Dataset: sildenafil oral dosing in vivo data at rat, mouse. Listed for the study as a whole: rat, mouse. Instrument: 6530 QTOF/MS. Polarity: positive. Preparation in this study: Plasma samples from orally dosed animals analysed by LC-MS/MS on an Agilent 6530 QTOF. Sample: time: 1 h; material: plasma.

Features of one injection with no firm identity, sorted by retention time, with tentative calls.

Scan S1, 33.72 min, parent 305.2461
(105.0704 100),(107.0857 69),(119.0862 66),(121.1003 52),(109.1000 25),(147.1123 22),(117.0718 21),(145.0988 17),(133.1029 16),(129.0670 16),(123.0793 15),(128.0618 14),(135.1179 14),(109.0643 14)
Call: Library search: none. Tentative formulas, best first: C20H33O2+ (score 0.22, explains 43%). By mass alone: 107.0857 C8H11+, 105.0704 C8H9+.

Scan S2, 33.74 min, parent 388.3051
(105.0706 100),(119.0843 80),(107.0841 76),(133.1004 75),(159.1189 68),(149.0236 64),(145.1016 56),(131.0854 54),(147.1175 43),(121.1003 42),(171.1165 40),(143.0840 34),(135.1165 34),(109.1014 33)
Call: Tentative composition C21H42NO5+. This ion alone may not settle the call.

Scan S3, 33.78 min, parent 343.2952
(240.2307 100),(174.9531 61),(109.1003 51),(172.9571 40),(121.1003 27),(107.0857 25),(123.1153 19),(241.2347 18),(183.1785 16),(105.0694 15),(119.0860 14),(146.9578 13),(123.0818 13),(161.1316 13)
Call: Ion formula C19H39N2O3+; adduct and structure open. This scan alone may not settle the call.

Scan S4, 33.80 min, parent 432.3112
(107.0858 100) <C8H11+>,(133.1005 92) <C10H13+>,(147.1170 90) <C11H15+>,(121.1017 89) <C9H13+>,(119.0856 85) <C9H11+>,(159.1164 84) <C12H15+>,(135.1156 81),(109.1018 79) <C8H13+>,(105.0697 69) <C8H9+>,(149.1322 61) <C11H17+>,(145.1006 53) <C11H13+>,(161.1320 52) <C12H17+>,(131.0849 41) <C10H11+>,(211.1477 41) <C16H19+>
Call: [M+H-H2O]+ of C26H43NO5; a weak lead is Glycoursodeoxycholic acid, CC(CCC(=O)NCC(=O)O)C1CCC2C3C(O)CC4CC(O)CCC4(C)C3CCC12C or something close to it. Estimated probability 0.62.
Ranked candidates for C26H43NO5 [M+H-H2O]+: glycodeoxycholic acid, CC(CCC(=O)NCC(=O)O)C1CCC2C3CCC4CC(O)CCC4(C)C3CC(O)C12C: 8%; Glycoursodeoxycholic acid, CC(CCC(=O)NCC(=O)O)C1CCC2C3C(O)CC4CC(O)CCC4(C)C3CCC12C: 4%; Glycohyodeoxycholic acid, CC(CCC(=O)NCC(=O)O)C1CCC2C3CC(O)C4CC(O)CCC4(C)C3CCC12C: 3%; none of these: 85%

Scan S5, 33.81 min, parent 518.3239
(184.0734 100) <C5H15NO4P+>,(104.1072 92) <C5H14NO+>,(125.0006 17) <C2H6O4P+>,(146.9815 11),(313.2739 6) <C19H37O3+>,(107.0850 4),(184.1934 3),(459.2486 3),(166.0639 3),(105.1106 2),(109.0994 2),(185.0812 2),(184.2334 2),(123.1169 2)
Call: C26H49NO7P+; most likely C26H48NO7P as [M+H]+. No structure assigned. Class: Glycerophospholipids. Estimated probability 0.87.

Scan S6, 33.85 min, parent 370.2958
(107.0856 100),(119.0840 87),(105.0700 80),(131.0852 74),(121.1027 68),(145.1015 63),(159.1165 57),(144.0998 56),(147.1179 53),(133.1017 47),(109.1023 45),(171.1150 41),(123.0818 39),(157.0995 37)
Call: Ion formula C21H40NO4+; adduct and structure open. This scan alone may not settle the call.

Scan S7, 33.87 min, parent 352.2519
(184.0638 100) <C5H14NO4S+>,(166.0543 59) <C5H12NO3S+>,(105.0686 42),(123.0818 39),(107.0858 37) <C8H11+>,(145.0992 28),(133.1002 20),(131.0840 20),(109.1011 20) <C8H13+>,(119.0853 18) <C9H11+>,(109.0630 16),(159.1140 16),(182.0473 13),(171.1179 13) <C13H15+>
Call: Tentative composition C17H38NO4S+. Estimated probability 0.68.
Ranked candidates for C17H37NO4S [M+H]+: dodecyl-(2-hydroxy-3-sulfopropyl)-dimethylazanium, CCCCCCCCCCCC[N+](C)(C)CC(O)CS(=O)(=O)[O-]: 15%; none of these: 85%

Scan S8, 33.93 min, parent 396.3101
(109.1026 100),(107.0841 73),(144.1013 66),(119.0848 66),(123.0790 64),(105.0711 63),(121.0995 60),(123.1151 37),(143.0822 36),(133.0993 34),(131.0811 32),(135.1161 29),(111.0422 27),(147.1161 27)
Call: Ion formula C23H42NO4+; adduct and structure open. This scan alone may not settle the call.

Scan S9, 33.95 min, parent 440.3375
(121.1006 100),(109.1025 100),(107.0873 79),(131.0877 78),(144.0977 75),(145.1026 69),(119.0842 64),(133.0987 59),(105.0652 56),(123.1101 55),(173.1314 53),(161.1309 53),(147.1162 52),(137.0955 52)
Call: Ion formula C25H46NO5+; adduct and structure open. Some main peaks are unassigned, so the spectrum may be mixed.

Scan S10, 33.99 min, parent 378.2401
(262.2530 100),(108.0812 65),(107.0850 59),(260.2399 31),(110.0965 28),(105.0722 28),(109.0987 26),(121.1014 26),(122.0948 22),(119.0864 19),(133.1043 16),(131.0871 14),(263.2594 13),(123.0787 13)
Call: Tentative composition C18H37NO5P+. Some main peaks are unassigned, so the spectrum may be mixed.

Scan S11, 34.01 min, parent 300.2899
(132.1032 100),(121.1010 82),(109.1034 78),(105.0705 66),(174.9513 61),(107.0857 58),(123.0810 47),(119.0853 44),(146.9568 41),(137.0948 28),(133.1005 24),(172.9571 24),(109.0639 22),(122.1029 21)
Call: Tentative composition C18H38NO2+.

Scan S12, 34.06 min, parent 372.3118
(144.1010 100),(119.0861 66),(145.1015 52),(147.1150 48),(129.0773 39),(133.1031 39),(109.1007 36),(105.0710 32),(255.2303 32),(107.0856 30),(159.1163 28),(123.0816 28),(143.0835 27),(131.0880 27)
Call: Tentative composition C21H42NO4+.

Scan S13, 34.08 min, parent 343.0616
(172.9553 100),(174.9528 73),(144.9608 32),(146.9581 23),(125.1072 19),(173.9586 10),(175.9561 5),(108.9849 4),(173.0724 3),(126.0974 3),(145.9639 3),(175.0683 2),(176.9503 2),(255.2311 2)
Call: Reads as inorganic or metal-containing ion. Estimated probability 0.80.

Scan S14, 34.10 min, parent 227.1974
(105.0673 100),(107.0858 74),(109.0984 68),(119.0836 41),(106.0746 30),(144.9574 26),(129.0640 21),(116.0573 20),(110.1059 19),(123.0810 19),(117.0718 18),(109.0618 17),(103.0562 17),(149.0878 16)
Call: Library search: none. Formula: undetermined.

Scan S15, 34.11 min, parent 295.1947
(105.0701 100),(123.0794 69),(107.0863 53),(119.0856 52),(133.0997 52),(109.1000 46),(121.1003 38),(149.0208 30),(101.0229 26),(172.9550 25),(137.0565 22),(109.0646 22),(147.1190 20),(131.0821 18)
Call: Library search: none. Formula: undetermined. By mass alone: 119.0856 C9H11+, 107.0863 C8H11+, 105.0701 C8H9+.

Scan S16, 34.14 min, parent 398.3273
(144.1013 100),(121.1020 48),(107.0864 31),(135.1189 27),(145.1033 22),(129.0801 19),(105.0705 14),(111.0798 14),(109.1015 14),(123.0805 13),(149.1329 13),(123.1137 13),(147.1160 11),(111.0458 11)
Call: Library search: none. Tentative formulas, best first: C23H44NO4+ (score 0.75, explains 50%). The first would be C23H43NO4 as [M+H]+. Assuming C23H44NO4+: main product ions: 149.1329 C11H17+, 144.1013 C7H14NO2+, 121.1020 C9H13+, 111.0798 C7H11O+, 109.1015 C8H13+, 107.0864 C8H11+, 105.0705 C8H9+.

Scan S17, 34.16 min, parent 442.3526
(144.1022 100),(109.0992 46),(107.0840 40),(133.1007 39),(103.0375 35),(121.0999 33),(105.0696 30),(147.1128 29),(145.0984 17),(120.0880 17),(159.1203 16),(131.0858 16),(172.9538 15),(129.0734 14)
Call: Tentative composition C25H48NO5+.

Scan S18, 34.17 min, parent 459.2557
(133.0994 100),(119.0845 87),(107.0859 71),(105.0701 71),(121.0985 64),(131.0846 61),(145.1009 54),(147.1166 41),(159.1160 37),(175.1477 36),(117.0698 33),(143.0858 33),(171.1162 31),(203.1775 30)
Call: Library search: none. Formula: undetermined. By mass alone: 171.1162 C13H15+, 147.1166 C11H15+, 145.1009 C11H13+, 143.0858 C11H11+, 117.0698 C9H9+, 107.0859 C8H11+, 105.0701 C8H9+.

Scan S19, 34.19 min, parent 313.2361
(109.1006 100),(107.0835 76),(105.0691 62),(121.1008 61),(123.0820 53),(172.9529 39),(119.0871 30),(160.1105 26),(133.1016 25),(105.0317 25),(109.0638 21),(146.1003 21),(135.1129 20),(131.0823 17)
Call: Tentative composition C18H33O4+. This scan alone may not settle the call. Some main peaks are unassigned, so the spectrum may be mixed.

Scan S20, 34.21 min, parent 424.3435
(144.1016 100) <C7H14NO2+>,(109.1014 58) <C8H13+>,(107.0851 46) <C8H11+>,(105.0706 35) <C8H9+>,(119.0842 31),(145.1034 28),(133.1024 26),(121.1002 25),(161.1304 21),(129.0786 20),(123.1146 17),(147.1132 15),(111.0790 13),(172.9608 12)
Call: Tentative composition C25H46NO4+. This scan alone may not settle the call. Estimated probability 0.87.

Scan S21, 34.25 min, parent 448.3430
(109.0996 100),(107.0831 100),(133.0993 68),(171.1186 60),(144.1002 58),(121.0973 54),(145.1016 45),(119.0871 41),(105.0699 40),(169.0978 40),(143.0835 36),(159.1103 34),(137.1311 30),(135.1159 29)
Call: Ion formula C27H46NO4+; adduct and structure open. Some main peaks are unassigned, so the spectrum may be mixed.

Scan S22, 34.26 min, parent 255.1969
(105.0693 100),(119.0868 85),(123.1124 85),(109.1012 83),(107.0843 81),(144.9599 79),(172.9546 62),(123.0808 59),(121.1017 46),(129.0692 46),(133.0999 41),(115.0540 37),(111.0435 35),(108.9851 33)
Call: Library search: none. Formula: undetermined. By mass alone: 121.1017 C9H13+, 109.1012 C8H13+.

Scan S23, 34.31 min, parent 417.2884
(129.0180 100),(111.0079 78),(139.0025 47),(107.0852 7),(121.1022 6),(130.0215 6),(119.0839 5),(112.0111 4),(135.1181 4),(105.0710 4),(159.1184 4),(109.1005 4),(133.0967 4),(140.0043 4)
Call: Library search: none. Tentative formulas, best first: C21H42N2O4P+ (score 0.29, explains 73%). By mass alone: 121.1022 C9H13+, 111.0079 C5H3O3+, 107.0852 C8H11+.

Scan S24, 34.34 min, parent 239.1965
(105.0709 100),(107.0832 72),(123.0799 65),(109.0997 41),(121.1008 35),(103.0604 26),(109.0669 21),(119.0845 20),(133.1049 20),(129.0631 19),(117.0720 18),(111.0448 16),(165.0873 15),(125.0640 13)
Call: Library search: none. Formula: undetermined.

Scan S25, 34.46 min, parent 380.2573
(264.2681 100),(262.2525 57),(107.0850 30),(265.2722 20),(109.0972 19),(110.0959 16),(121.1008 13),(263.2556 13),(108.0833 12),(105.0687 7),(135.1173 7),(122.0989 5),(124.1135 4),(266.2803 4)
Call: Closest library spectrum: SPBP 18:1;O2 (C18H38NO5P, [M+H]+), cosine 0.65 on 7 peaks; too weak to name it. Formula: undetermined. By mass alone: 135.1173 C10H15+, 121.1008 C9H13+, 110.0959 C7H12N+, 107.0850 C8H11+.

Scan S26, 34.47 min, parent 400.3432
(283.2633 100) <C18H35O2+>,(144.1019 36) <C7H14NO2+>,(284.2654 15),(109.1014 11) <C8H13+>,(129.0779 6),(145.1064 3),(123.1153 3),(111.1141 2),(107.0850 2),(102.0902 1),(103.0750 1),(162.1141 1),(137.1324 1),(135.1159 1)
Call: Tentative composition C23H46NO4+. Estimated probability 0.83.

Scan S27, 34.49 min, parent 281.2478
(105.0695 100) <C8H9+>,(107.0855 61) <C8H11+>,(109.1018 58) <C8H13+>,(119.0866 52) <C9H11+>,(105.0338 34),(121.1002 22),(133.1009 22) <C10H13+>,(123.1166 11) <C9H15+>,(123.0789 11),(111.0808 10) <C7H11O+>,(109.0655 10) <C7H9O+>,(117.0694 10) <C9H9+>,(147.1171 9) <C11H15+>,(106.0738 9)
Call: C18H33O2+; most likely C18H32O2 as [M+H]+. No structure assigned. Estimated probability 0.72.

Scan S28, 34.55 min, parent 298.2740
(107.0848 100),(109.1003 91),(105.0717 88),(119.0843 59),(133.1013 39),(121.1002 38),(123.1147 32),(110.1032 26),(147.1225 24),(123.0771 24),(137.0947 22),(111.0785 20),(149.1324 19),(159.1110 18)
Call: Ion formula C18H36NO2+; adduct and structure open. This scan alone may not settle the call.

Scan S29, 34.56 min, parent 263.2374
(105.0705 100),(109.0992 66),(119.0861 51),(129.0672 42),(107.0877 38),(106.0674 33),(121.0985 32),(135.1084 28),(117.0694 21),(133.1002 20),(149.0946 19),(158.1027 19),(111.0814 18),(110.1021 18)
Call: Ion formula C18H31O+; adduct and structure open. Some main peaks are unassigned, so the spectrum may be mixed.
